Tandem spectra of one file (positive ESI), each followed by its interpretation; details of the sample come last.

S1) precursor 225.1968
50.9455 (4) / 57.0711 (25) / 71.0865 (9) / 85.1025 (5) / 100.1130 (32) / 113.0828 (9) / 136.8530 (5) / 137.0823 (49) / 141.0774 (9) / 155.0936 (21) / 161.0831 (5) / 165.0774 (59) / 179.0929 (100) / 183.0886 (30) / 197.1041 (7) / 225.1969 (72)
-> Small ions: 100.1130 C6H14N+, 85.1025 C6H13+, 71.0865 C5H11+, 57.0711 C4H9+. Eluted at 4453 s.

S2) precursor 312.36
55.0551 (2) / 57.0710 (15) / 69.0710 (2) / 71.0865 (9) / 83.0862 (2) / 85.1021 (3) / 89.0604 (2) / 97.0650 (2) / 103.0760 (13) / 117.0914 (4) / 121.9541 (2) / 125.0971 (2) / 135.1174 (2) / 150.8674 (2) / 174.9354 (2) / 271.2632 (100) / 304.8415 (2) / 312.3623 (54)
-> Small ions: 71.0865 C5H11+, 57.0710 C4H9+. Eluted at 4454 s.

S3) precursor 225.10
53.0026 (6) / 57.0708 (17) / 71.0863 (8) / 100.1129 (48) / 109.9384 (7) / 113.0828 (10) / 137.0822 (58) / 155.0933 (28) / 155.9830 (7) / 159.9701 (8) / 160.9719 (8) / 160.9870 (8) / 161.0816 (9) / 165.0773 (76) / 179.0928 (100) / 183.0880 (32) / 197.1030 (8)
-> Small ions: 100.1129 C6H14N+, 71.0863 C5H11+, 57.0708 C4H9+. Eluted at 4454 s.

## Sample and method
Sample origin: Streptomyces coelicolor
MS platform: Diones UltiMate 3000
Preparation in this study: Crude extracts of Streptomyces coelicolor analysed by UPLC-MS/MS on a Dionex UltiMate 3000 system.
Title: Streptomyces data August 2019
